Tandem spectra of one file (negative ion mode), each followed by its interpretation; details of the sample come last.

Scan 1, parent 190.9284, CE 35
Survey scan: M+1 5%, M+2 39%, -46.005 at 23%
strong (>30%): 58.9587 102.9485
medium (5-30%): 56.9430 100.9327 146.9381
Likely inorganic or metal-containing ion. Confidence 0.80. tR 0.5 min.

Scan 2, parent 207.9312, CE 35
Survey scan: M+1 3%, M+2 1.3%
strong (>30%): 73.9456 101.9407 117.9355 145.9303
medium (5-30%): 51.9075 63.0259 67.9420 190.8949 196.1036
Likely inorganic or metal-containing ion. Confidence 0.80. tR 0.6 min.

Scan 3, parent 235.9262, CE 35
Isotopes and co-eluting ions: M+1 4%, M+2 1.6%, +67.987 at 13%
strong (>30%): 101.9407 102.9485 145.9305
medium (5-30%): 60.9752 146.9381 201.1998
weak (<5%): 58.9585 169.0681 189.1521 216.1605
Likely inorganic or metal-containing ion. Confidence 0.80. tR 0.6 min.

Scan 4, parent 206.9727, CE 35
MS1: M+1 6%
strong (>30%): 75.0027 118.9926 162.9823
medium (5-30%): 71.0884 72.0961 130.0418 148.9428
Likely inorganic or metal-containing ion. This scan alone may not settle the call. Confidence 0.78. tR 0.6 min.

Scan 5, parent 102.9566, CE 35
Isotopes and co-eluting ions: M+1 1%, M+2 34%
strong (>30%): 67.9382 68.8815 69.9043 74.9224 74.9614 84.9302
Likely inorganic or metal-containing ion. Confidence 0.65. tR 0.7 min.

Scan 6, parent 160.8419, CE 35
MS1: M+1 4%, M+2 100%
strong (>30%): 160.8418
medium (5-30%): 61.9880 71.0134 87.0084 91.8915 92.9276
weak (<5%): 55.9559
Likely inorganic or metal-containing ion. This scan alone may not settle the call. Confidence 0.76. tR 0.7 min.

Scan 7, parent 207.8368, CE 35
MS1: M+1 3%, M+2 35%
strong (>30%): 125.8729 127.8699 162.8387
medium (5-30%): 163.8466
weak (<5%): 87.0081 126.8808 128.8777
Likely inorganic or metal-containing ion. Confidence 0.80. tR 0.8 min.

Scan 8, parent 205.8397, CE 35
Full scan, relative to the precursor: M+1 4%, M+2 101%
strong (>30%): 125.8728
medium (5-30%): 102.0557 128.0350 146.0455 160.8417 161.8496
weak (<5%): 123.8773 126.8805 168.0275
Likely inorganic or metal-containing ion. Confidence 0.80. tR 0.8 min.

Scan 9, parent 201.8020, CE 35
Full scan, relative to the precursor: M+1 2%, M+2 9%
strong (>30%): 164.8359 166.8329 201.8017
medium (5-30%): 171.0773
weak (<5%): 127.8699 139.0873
Likely inorganic or metal-containing ion. Confidence 0.80. tR 0.8 min.

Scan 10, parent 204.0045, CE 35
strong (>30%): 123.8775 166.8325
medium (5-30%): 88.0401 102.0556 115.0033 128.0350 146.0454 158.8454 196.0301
Likely inorganic or metal-containing ion. Confidence 0.80. The spectrum may be mixed. tR 0.8 min.

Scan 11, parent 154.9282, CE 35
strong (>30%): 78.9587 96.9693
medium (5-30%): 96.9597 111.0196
Likely inorganic or metal-containing ion. Confidence 0.80. tR 0.8 min.

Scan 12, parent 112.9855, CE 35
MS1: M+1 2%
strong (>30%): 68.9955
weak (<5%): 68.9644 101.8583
Likely Trifluoroacetic acid, O=C(O)C(F)(F)F (C2HF3O2, [M-H]-). Likely class: Carboxylic acids and derivatives. Confidence 0.77. tR 0.9 min.
Structure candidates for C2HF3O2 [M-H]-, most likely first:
  77% Trifluoroacetic acid, O=C(O)C(F)(F)F
  23% other
Annotated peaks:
  68.9955 = CF3-

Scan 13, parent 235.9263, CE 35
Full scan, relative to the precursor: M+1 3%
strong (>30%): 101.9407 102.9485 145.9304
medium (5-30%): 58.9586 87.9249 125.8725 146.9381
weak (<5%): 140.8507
Likely inorganic or metal-containing ion. Confidence 0.80. tR 0.9 min.

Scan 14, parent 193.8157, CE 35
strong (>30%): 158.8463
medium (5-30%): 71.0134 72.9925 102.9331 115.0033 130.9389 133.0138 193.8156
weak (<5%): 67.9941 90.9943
Likely inorganic or metal-containing ion. This scan alone may not settle the call. Confidence 0.78. tR 0.9 min.

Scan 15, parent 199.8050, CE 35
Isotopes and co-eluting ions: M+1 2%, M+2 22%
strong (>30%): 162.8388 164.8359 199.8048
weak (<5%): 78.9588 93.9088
Likely inorganic or metal-containing ion. Confidence 0.80. tR 0.9 min.

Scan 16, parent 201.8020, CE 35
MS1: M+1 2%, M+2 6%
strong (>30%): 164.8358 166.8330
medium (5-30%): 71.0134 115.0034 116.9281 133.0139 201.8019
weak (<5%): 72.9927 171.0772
Likely inorganic or metal-containing ion. Confidence 0.80. tR 0.9 min.

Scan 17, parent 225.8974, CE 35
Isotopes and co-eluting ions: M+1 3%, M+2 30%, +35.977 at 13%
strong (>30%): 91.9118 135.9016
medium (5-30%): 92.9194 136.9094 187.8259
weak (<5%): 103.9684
Likely inorganic or metal-containing ion. Confidence 0.80. tR 0.9 min.

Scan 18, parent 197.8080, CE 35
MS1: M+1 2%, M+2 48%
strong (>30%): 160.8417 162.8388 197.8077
Likely inorganic or metal-containing ion. This scan alone may not settle the call. Confidence 0.74. tR 0.9 min.

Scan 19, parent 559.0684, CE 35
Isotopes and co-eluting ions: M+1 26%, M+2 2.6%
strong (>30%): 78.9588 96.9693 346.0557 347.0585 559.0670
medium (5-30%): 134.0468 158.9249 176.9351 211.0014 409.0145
Tentatively Adenosine 5'-diphosphoribose, Nc1ncnc2c1ncn2C1OC(COP(=O)(O)OP(=O)(O)OCC2OC(O)C(O)C2O)C(O)C1O or a related isomer (C15H23N5O14P2, [M-H]-). Likely class: Purine nucleotides. The selected precursor is its M+1 isotope peak. Confidence 0.51. tR 0.9 min.

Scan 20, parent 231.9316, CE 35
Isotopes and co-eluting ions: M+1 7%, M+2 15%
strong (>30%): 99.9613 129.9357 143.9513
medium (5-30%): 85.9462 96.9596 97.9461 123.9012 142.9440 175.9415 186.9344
Likely inorganic or metal-containing ion. Confidence 0.80. tR 0.9 min.

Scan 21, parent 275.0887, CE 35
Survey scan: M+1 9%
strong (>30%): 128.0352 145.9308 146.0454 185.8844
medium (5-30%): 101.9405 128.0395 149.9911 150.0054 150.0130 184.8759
[M-H]- of C10H16N2O7; best candidate, uncertain: .gamma.-Glutamyl-L-glutamic Acid, NC(CCC(=O)NC(CCC(=O)O)C(=O)O)C(=O)O. Much of the strong signal is not assigned to this ion. tR 0.9 min.

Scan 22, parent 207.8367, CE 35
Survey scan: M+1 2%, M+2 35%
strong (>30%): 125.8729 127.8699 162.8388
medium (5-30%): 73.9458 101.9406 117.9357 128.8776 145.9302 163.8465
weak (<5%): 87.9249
Likely inorganic or metal-containing ion. Confidence 0.80. tR 0.9 min.

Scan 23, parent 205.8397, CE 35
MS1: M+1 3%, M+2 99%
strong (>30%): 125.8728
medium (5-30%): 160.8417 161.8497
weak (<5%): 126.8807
Likely inorganic or metal-containing ion. Confidence 0.80. tR 0.9 min.

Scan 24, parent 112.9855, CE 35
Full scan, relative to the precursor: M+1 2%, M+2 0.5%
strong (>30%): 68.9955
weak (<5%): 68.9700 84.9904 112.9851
[M-H]- of C2HF3O2; best candidate, uncertain: Trifluoroacetic acid, O=C(O)C(F)(F)F. Confidence 0.51. tR 0.9 min.
Structure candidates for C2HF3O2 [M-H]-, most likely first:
  51% Trifluoroacetic acid, O=C(O)C(F)(F)F
  49% other
Annotated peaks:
  112.9851 = precursor
  68.9955 = CF3-

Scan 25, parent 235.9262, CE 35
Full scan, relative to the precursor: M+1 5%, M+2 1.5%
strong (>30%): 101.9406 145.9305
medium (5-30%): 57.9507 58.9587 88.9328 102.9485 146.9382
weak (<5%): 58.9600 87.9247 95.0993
Likely inorganic or metal-containing ion. Confidence 0.80. tR 1.0 min.

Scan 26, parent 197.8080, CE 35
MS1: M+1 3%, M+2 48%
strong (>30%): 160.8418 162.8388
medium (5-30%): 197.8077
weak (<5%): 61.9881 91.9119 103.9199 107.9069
Likely inorganic or metal-containing ion. This scan alone may not settle the call. Confidence 0.71. tR 1.0 min.

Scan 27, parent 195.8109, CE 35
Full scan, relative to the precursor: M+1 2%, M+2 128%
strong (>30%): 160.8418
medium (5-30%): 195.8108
Likely inorganic or metal-containing ion. This scan alone may not settle the call. Confidence 0.78. tR 1.0 min.

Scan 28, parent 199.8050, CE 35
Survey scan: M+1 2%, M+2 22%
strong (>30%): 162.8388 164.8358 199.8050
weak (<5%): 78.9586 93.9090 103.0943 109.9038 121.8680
Likely inorganic or metal-containing ion. Confidence 0.80. tR 1.0 min.

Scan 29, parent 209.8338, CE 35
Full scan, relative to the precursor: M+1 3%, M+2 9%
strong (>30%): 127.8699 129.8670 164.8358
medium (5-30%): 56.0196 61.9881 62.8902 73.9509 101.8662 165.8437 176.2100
Likely inorganic or metal-containing ion. Confidence 0.80. tR 1.0 min.

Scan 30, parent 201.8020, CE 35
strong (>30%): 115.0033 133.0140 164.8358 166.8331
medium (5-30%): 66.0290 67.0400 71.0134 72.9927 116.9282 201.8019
Likely inorganic or metal-containing ion. This scan alone may not settle the call. Confidence 0.78. tR 1.0 min.

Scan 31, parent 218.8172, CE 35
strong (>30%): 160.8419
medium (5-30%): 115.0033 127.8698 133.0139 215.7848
Likely inorganic or metal-containing ion. This scan alone may not settle the call. Confidence 0.78. tR 1.0 min.

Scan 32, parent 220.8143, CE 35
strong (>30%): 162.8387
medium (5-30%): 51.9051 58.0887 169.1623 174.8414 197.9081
Likely inorganic or metal-containing ion. Confidence 0.65. tR 1.0 min.

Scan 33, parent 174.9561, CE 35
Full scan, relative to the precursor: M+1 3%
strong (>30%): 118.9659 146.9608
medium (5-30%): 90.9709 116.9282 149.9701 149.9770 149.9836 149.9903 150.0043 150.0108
Likely inorganic or metal-containing ion. Confidence 0.80. tR 1.0 min.

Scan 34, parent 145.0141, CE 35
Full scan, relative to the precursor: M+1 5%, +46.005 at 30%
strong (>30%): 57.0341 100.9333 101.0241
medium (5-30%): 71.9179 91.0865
Ion C5H5O5-, likely [M-H]- of C5H6O5; structure open. This scan alone may not settle the call. Confidence 0.77. tR 1.0 min.
Structure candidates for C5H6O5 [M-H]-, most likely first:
  28% Alpha-ketoglutaric acid, O=C(O)CCC(=O)C(=O)O
  7% 2-hydroxy-2-pentenedioic acid, O=C(O)CC=C(O)C(=O)O
  3% Acetonedicarboxylic acid, O=C(O)CC(=O)CC(=O)O
  62% other
Annotated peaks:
  101.0241 = C4H5O3-
  57.0341 = C3H5O-

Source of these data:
Organism: Vibrio cholerae
Instrument: Thermo Fusion Orbitrap
Run details: method: rp neg; material: bacterial cells; strain: N16961 background; factor: mutanat; sample source: Bacterial origin
Data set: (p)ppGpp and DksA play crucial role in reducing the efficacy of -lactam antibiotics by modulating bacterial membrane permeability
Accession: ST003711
